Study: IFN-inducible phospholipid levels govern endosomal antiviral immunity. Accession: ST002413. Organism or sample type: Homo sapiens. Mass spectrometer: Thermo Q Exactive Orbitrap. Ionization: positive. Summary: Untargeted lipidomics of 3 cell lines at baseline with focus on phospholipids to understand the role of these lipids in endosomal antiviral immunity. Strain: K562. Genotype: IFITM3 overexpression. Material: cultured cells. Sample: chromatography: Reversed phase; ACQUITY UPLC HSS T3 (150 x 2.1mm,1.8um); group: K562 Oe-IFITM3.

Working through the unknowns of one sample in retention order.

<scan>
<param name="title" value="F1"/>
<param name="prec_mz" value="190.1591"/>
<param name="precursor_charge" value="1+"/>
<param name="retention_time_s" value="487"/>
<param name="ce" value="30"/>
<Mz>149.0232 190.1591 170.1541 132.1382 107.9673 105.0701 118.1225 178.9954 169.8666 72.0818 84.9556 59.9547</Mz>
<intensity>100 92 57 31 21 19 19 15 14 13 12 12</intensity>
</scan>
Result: Losses from the precursor: HF to 170.1541. By mass alone: 170.1541 C10H20NO+, 105.0701 C8H9+. No formula scored well. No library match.

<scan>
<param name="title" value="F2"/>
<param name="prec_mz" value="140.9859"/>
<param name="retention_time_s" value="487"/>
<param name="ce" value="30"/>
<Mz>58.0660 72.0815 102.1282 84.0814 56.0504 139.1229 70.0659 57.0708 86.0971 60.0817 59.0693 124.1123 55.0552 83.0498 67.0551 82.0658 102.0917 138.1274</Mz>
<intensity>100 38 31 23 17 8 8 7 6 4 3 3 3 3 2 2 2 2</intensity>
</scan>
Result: No formula scored well. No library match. The spectrum may be mixed.

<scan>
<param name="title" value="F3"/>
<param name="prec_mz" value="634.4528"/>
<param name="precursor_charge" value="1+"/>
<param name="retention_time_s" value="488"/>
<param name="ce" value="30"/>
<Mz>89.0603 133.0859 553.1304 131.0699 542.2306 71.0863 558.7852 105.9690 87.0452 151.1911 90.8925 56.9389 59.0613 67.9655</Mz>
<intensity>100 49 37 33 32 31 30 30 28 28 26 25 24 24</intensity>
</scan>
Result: [M+NH4]+ of C33H60O10: Nonoxynol-9, CCCCCCCCCc1ccc(OCCOCCOCCOCCOCCOCCOCCOCCOCCO)cc1, or an isomer much like it.

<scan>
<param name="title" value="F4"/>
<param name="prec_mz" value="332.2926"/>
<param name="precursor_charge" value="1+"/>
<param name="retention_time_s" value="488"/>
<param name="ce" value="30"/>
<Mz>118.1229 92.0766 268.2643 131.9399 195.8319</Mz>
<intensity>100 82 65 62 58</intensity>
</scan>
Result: The ion is C20H39NNaO+. Another ion of the same compound would help confirm this.

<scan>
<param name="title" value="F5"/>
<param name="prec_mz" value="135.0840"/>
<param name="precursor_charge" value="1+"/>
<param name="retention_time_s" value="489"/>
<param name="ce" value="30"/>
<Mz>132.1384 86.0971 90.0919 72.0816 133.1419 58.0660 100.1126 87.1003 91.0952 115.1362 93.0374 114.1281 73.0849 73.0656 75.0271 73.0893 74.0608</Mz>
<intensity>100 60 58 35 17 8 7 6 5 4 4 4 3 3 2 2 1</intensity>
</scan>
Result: No formula scored well. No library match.

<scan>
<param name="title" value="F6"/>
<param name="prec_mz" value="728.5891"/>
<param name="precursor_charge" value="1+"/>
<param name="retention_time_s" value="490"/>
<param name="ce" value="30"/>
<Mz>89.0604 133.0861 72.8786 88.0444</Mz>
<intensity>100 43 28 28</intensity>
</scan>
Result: Likely formula C38H78O11 ([M+NH4]+, ion C38H82NO11+).
Ranked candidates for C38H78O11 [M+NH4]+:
  CCCCCCCCCCCCCCCCCCOCCOCCOCCOCCOCCOCCOCCOCCOCCOCCO (0.40)
  other (0.60)

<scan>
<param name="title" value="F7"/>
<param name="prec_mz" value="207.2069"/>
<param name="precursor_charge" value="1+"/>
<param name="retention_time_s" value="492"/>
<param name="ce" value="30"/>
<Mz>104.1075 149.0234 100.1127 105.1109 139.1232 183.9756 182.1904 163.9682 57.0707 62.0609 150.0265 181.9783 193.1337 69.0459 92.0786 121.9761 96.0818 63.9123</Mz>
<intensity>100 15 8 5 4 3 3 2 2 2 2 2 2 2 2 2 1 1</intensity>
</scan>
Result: The ion at 104.1075 would be the monomer if this is a proton-bound dimer. By mass alone: 104.1075 C5H14NO+. No formula scored well. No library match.

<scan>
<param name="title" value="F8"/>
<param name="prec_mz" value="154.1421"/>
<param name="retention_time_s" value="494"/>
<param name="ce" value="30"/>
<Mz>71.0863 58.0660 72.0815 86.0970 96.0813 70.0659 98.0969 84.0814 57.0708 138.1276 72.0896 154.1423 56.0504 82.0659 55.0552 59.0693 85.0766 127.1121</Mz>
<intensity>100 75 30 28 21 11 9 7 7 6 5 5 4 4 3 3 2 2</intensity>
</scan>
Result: The ion is C9H17N2+. What was isolated is the M+1 isotope of that ion.

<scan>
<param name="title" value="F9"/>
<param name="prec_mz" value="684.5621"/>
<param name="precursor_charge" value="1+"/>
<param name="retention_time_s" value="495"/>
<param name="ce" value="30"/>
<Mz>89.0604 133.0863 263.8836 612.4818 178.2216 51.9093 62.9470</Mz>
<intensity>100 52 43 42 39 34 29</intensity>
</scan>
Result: Likely formula C36H74O10 ([M+NH4]+, ion C36H78NO10+).

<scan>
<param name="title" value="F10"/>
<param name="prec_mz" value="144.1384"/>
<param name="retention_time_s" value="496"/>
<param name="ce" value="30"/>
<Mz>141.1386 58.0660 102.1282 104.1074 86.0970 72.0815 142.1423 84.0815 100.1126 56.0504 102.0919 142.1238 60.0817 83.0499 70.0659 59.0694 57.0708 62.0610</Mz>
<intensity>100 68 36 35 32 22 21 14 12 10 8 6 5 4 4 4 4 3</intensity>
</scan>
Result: Likely formula C8H17NO ([M+H]+, ion C8H18NO+).
Assigned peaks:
  56.0504: C3H6N+ (loss of C5H12O)
  58.0660: C3H8N+ (loss of C5H10O)
  60.0817: C3H10N+ (loss of C5H8O)
  70.0659: C4H8N+ (loss of C4H10O)
  72.0815: C4H10N+ (loss of C4H8O)
  84.0815: C5H10N+ (loss of C3H8O)
  86.0970: C5H12N+ (loss of C3H6O)
  100.1126: C6H14N+ (loss of C2H4O)
  102.0919: C5H12NO+ (loss of C3H6)
  102.1282: C6H16N+ (loss of C2H2O)
  104.1074: C5H14NO+ (loss of C3H4)

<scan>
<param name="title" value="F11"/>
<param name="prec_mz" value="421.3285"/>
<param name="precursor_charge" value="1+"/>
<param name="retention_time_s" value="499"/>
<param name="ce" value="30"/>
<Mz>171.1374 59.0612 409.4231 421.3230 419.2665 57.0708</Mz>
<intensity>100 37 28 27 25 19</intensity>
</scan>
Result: Best ion formula, uncertain: C24H46NaO4+. Another ion of the same compound would help confirm this.

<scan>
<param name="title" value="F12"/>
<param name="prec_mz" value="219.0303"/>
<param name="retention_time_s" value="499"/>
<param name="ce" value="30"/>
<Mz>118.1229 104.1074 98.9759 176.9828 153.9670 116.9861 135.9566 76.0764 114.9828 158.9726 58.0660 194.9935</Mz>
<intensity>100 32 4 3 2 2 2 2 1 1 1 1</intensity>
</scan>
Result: No formula scored well. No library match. The spectrum may be mixed.

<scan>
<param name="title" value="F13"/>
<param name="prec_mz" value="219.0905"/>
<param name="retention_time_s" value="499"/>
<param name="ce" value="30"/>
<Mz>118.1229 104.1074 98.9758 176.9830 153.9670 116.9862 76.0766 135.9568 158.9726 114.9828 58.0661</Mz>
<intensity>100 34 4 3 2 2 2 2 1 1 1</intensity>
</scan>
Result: By mass alone: 118.1229 C6H16NO+, 104.1074 C5H14NO+. No formula scored well. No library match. The spectrum may be mixed.

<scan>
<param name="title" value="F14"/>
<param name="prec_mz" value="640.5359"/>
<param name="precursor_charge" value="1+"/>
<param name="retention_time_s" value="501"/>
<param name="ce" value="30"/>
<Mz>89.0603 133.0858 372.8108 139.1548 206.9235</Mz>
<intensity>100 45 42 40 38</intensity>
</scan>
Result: Likely formula C34H70O9 ([M+NH4]+, ion C34H74NO9+).
Ranked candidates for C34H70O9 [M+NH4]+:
  CCCCCCCCCCCCCCCCCCOCCOCCOCCOCCOCCOCCOCCOCCO (0.43)
  CCCCCCCCCCOCCOCCOCCOCCOCCOCCOCCOCCOCCCCCCCC (0.03)
  CCCCCCCCCCCCOCCOCCOCCOCCOCCOCCOCCOCCOCCCCCC (0.03)
  other (0.51)

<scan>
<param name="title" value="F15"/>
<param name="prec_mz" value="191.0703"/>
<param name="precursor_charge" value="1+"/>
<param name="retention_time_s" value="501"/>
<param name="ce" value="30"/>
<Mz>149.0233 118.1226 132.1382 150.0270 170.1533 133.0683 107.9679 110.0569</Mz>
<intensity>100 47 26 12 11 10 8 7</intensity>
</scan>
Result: Losses from the precursor: C3H6 to 149.0233. By mass alone: 149.0233 C8H5O3+. No formula scored well. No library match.

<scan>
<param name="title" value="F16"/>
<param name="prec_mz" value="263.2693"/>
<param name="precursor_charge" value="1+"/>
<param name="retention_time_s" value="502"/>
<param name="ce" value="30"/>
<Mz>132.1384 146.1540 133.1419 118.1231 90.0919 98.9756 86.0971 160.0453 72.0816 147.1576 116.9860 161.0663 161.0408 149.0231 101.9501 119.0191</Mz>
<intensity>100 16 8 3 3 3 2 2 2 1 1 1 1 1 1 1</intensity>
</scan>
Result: Likely formula C7H17NO ([2M+H]+, ion C14H35N2O2+). Likely class: Organonitrogen compounds. Another ion of the same compound would help confirm this.
Assigned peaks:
  132.1384: C7H18NO+
  146.1540: C8H20NO+

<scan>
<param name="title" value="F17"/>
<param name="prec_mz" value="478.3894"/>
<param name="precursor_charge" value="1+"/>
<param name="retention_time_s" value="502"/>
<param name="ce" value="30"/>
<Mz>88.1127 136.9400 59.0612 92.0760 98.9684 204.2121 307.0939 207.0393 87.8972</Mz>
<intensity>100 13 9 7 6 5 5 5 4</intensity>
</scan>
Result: Best ion formula, uncertain: C29H52NO4+. Likely class: Steroids and steroid derivatives.
Assigned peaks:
  88.1127: C5H14N+

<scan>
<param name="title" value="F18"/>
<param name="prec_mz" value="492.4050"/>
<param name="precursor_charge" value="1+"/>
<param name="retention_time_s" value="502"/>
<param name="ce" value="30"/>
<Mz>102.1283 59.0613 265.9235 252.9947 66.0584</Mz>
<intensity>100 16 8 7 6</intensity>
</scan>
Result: Best ion formula, uncertain: C30H54NO4+.
Assigned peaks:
  102.1283: C6H16N+

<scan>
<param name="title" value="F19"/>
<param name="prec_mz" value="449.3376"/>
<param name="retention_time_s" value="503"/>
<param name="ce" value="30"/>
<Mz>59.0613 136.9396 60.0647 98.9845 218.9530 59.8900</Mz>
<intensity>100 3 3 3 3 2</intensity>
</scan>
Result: Best ion formula, uncertain: C26H45N2O4+.
Assigned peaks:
  59.0613: C2H7N2+

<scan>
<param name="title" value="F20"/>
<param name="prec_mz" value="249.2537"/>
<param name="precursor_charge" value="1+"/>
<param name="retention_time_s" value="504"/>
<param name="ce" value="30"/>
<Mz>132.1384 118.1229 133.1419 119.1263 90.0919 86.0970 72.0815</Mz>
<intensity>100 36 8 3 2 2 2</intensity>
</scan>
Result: By mass alone: 132.1384 C7H18NO+, 118.1229 C6H16NO+. No formula scored well. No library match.

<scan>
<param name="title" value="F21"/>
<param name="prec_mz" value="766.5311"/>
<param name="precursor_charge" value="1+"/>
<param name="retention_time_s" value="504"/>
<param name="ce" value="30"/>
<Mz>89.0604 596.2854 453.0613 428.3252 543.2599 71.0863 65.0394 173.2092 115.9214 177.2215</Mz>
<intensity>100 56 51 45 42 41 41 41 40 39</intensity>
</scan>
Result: Best ion formula, uncertain: C39H76NO13+. Some main peaks are unassigned, so the spectrum may be mixed.

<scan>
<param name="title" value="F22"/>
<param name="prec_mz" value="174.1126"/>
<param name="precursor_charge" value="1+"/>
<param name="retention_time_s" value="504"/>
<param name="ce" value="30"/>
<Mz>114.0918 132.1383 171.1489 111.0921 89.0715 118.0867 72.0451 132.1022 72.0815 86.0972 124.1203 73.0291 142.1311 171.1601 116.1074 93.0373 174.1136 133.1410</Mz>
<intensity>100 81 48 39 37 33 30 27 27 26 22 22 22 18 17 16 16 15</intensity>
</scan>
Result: Likely formula C8H15NO3 ([M+H]+, ion C8H16NO3+).

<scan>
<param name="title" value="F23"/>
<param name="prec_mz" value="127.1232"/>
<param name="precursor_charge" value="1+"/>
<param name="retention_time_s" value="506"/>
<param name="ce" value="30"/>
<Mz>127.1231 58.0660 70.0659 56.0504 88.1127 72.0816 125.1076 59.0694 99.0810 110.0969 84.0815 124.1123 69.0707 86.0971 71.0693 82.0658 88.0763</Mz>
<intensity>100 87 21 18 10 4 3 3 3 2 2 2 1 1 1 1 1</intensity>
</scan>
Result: Likely formula C7H14N2 ([M+H]+, ion C7H15N2+).
Assigned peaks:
  56.0504: C3H6N+ (loss of C4H9N)
  58.0660: C3H8N+ (loss of C4H7N)
  70.0659: C4H8N+ (loss of C3H7N)
  72.0816: C4H10N+ (loss of C3H5N)
  88.1127: C5H14N+ (loss of C2HN)
  127.1231: C7H15N2+ (precursor)

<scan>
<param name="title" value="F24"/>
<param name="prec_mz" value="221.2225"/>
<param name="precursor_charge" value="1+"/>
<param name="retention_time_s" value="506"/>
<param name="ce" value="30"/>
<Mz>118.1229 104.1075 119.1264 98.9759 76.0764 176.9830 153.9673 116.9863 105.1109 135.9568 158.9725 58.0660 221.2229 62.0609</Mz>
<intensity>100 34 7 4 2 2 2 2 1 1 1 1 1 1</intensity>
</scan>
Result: By mass alone: 118.1229 C6H16NO+, 104.1075 C5H14NO+. No formula scored well. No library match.

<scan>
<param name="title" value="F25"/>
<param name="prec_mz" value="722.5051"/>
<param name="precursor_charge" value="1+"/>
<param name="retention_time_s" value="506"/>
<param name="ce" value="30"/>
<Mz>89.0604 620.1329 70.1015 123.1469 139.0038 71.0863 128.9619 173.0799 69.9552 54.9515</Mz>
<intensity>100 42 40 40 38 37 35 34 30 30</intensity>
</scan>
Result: Best ion formula, uncertain: C37H72NO12+. A better scan would help confirm this. Some main peaks are unassigned, so the spectrum may be mixed.
